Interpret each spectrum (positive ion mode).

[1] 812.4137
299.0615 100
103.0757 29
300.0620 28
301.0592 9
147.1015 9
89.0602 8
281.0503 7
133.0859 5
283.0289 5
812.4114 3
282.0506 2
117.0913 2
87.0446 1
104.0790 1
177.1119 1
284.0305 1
Likely siloxane background ion. Estimated probability 0.95. RT = 454 s

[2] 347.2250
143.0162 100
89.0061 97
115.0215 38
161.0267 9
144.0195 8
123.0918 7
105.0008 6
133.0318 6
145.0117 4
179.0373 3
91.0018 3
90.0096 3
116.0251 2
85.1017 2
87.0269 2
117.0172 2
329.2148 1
Tentatively 3-(3-dodecoxy-3-oxopropyl)sulfanylpropanoic acid, CCCCCCCCCCCCOC(=O)CCSCCC(=O)O or a related isomer (C18H34O4S, [M+H]+). Estimated probability 0.61. RT = 454 s.
Chance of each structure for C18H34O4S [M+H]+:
  3-(3-dodecoxy-3-oxopropyl)sulfanylpropanoic acid, CCCCCCCCCCCCOC(=O)CCSCCC(=O)O 0.61
  other 0.39
Peaks:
  89.0061 = C3H5OS+
  105.0008 = C3H5O2S+
  115.0215 = C5H7OS+
  133.0318 = C5H9O2S+
  143.0162 = C6H7O2S+
  161.0267 = C6H9O3S+

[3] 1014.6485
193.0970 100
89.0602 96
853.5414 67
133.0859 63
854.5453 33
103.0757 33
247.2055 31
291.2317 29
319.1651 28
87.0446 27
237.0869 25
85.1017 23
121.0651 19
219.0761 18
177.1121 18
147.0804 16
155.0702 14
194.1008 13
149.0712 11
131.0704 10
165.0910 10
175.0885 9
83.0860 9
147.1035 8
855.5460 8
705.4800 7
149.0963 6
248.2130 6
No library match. Formula: undetermined. Fragments with one fitting formula: 89.0602 C4H9O2+, 87.0446 C4H7O2+, 85.1017 C6H13+, 83.0860 C6H11+. Possible markers: 89.0602 (polyethylene glycol unit). RT = 446 s

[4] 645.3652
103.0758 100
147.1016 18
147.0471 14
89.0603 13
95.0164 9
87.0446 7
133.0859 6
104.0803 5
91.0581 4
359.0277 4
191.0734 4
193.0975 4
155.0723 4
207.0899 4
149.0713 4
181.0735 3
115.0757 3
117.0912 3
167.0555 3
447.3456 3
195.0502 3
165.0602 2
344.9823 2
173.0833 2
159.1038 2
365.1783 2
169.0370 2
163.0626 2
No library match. Formula: undetermined. Fragments with one fitting formula: 89.0603 C4H9O2+, 87.0446 C4H7O2+. RT = 452 s

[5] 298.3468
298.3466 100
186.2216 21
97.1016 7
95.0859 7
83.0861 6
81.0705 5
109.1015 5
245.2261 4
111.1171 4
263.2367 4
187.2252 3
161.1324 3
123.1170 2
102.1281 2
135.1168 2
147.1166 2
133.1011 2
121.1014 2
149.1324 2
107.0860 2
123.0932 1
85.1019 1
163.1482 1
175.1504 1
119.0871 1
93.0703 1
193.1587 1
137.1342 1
Best ion formula, uncertain: C20H44N+. A better scan would help confirm this. Estimated probability 0.85. RT = 436 s.
Peaks:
  83.0861 = C6H11+
  85.1019 = C6H13+
  97.1016 = C7H13+
  102.1281 = C6H16N+
  111.1171 = C8H15+
  186.2216 = C12H28N+
  298.3466 = precursor

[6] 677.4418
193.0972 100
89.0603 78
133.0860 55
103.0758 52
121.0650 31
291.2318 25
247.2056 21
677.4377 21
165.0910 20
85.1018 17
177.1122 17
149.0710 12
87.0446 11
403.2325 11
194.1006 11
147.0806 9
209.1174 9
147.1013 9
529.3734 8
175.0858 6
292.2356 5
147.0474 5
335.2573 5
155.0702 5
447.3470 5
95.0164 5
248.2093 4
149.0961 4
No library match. Formula: undetermined. Fragments with one fitting formula: 89.0603 C4H9O2+, 87.0446 C4H7O2+, 85.1018 C6H13+. Possible markers: 89.0603 (polyethylene glycol unit). RT = 420 s

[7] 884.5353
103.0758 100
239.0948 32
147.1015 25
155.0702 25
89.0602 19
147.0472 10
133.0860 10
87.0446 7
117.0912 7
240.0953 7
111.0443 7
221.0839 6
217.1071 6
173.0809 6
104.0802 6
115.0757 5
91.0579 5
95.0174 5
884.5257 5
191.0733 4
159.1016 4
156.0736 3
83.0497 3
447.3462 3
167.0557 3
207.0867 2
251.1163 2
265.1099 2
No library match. Formula: undetermined. Fragments with one fitting formula: 89.0602 C4H9O2+, 87.0446 C4H7O2+. Possible markers: 89.0602 (polyethylene glycol unit). RT = 444 s

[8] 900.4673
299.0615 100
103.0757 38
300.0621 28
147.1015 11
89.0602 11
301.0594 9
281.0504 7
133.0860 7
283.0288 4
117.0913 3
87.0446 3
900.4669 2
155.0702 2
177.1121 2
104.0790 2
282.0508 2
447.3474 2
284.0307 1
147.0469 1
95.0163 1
Likely siloxane background ion. Estimated probability 0.95. RT = 448 s

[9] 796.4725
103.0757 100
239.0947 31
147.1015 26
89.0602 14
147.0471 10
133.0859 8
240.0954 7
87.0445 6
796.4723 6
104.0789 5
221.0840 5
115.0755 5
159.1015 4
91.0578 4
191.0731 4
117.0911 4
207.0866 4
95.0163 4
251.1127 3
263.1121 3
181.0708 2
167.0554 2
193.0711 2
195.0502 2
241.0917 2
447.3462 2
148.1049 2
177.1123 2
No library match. Formula: undetermined. Fragments with one fitting formula: 89.0602 C4H9O2+, 87.0445 C4H7O2+. RT = 446 s

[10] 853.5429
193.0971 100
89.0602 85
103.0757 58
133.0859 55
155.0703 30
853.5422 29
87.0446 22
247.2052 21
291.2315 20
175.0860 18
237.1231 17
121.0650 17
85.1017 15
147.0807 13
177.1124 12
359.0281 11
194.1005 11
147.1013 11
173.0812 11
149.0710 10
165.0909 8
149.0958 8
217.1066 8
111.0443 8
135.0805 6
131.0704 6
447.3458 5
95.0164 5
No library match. Formula: undetermined. Fragments with one fitting formula: 89.0602 C4H9O2+, 87.0446 C4H7O2+, 85.1017 C6H13+. Possible markers: 89.0602 (polyethylene glycol unit). RT = 419 s

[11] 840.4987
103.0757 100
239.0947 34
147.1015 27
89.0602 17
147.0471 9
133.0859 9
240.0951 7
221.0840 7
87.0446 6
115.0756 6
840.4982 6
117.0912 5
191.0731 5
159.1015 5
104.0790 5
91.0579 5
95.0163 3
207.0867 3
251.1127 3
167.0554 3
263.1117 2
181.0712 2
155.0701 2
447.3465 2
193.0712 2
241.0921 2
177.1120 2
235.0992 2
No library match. Formula: undetermined. Fragments with one fitting formula: 89.0602 C4H9O2+, 87.0446 C4H7O2+. Possible markers: 89.0602 (polyethylene glycol unit). RT = 445 s

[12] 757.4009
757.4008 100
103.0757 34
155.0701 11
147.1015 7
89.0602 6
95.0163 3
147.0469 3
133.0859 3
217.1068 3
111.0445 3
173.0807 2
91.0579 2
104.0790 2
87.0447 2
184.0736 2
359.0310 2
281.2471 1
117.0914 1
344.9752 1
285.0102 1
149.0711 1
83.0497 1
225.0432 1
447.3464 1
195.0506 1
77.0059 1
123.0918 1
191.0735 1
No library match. Formula: undetermined. Fragments with one fitting formula: 89.0602 C4H9O2+, 87.0447 C4H7O2+. Possible markers: 89.0602 (polyethylene glycol unit). RT = 452 s

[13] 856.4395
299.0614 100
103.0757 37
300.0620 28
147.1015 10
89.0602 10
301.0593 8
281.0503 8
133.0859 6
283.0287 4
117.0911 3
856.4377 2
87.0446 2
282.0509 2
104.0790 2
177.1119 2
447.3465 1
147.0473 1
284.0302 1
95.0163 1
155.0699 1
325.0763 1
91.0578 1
Likely siloxane background ion. Estimated probability 0.95. RT = 451 s

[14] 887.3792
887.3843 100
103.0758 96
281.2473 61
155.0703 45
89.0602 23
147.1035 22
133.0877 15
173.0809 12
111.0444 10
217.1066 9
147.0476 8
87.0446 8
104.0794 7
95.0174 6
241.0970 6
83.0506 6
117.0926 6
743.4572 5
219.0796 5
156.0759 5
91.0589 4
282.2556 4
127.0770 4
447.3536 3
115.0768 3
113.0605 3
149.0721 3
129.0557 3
Ion C40H64NaO20+, likely [M+Na]+ of C40H64O20; structure open. This ion alone may not settle the call. Estimated probability 0.71. RT = 440 s.
Peaks:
  83.0506 = C5H7O+
  87.0446 = C4H7O2+
  89.0602 = C4H9O2+
  103.0758 = C5H11O2+
  111.0444 = C6H7O2+
  117.0926 = C6H13O2+
  127.0770 = C7H11O2+
  133.0877 = C6H13O3+
  147.1035 = C7H15O3+
  887.3843 = precursor

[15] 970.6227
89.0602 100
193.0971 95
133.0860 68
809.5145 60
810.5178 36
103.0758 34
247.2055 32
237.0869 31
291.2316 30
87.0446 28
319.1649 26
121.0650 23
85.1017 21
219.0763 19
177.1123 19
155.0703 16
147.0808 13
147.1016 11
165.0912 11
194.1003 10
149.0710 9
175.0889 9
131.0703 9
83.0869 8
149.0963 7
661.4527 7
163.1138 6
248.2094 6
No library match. Formula: undetermined. Fragments with one fitting formula: 89.0602 C4H9O2+, 87.0446 C4H7O2+, 85.1017 C6H13+, 83.0869 C6H11+. Possible markers: 89.0602 (polyethylene glycol unit). RT = 449 s

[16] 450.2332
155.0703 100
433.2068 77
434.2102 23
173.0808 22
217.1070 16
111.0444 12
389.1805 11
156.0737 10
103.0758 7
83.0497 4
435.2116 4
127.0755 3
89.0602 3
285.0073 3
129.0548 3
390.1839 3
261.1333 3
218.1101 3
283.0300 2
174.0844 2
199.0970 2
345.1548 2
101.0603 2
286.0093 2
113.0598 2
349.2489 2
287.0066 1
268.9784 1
[M+NH4]+ of C20H32O10, probably 1,4,7,14,17,20-hexaoxacyclohexacosane-8,13,21,26-tetrone, O=C1CCCCC(=O)OCCOCCOC(=O)CCCCC(=O)OCCOCCO1. Estimated probability 0.74. RT = 423 s.
Chance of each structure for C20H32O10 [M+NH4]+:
  1,4,7,14,17,20-hexaoxacyclohexacosane-8,13,21,26-tetrone, O=C1CCCCC(=O)OCCOCCOC(=O)CCCCC(=O)OCCOCCO1 0.74
  other 0.26
Peaks:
  83.0497 = C5H7O+
  103.0758 = C5H11O2+
  111.0444 = C6H7O2+
  173.0808 = C8H13O4+
  217.1070 = C10H17O5+
  389.1805 = C18H29O9+ (C2H7NO lost)
  433.2068 = C20H33O10+ (NH3 lost)

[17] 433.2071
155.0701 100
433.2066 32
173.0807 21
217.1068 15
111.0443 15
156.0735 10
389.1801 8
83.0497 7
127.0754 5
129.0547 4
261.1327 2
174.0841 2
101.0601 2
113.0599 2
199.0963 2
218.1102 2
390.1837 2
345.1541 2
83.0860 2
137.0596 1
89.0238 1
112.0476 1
Tentatively 1,4,7,14,17,20-hexaoxacyclohexacosane-8,13,21,26-tetrone, O=C1CCCCC(=O)OCCOCCOC(=O)CCCCC(=O)OCCOCCO1 (C20H32O10, [M+H]+). Estimated probability 0.67. RT = 447 s.
Chance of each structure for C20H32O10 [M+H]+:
  1,4,7,14,17,20-hexaoxacyclohexacosane-8,13,21,26-tetrone, O=C1CCCCC(=O)OCCOCCOC(=O)CCCCC(=O)OCCOCCO1 0.67
  other 0.33
Peaks:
  83.0497 = C5H7O+
  111.0443 = C6H7O2+
  127.0754 = C7H11O2+
  129.0547 = C6H9O3+
  173.0807 = C8H13O4+
  217.1068 = C10H17O5+
  389.1801 = C18H29O9+ (C2H4O lost)
  433.2066 = precursor

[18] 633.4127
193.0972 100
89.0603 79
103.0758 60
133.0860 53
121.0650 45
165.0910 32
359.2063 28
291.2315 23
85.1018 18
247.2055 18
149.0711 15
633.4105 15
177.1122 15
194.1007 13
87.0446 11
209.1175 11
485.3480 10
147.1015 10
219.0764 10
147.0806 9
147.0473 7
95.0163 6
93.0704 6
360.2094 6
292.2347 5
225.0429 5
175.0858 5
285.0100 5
Best ion formula, uncertain: C33H62O9P+. This ion alone may not settle the call. Estimated probability 0.53. RT = 424 s.
Peaks:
  85.1018 = C6H13+
  87.0446 = C4H7O2+
  93.0704 = C7H9+
  103.0758 = C5H11O2+
  121.0650 = C8H9O+
  147.0806 = C10H11O+
  147.1015 = C7H15O3+
  165.0910 = C10H13O2+
  209.1175 = C12H17O3+
  219.0764 = C9H16O4P+
  247.2055 = C17H27O+
  291.2315 = C19H31O2+
  633.4105 = precursor

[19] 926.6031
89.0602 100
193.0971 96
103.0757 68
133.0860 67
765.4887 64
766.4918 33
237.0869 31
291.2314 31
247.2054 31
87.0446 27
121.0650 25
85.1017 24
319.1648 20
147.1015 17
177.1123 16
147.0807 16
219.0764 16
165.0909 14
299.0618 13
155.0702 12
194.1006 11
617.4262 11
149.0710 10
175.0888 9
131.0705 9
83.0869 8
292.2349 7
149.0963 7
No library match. Formula: undetermined. Fragments with one fitting formula: 89.0602 C4H9O2+, 87.0446 C4H7O2+, 85.1017 C6H13+, 83.0869 C6H11+. Possible markers: 89.0602 (polyethylene glycol unit). RT = 450 s

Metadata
Source: Homo sapiens
Instrument: Q Exactive
Study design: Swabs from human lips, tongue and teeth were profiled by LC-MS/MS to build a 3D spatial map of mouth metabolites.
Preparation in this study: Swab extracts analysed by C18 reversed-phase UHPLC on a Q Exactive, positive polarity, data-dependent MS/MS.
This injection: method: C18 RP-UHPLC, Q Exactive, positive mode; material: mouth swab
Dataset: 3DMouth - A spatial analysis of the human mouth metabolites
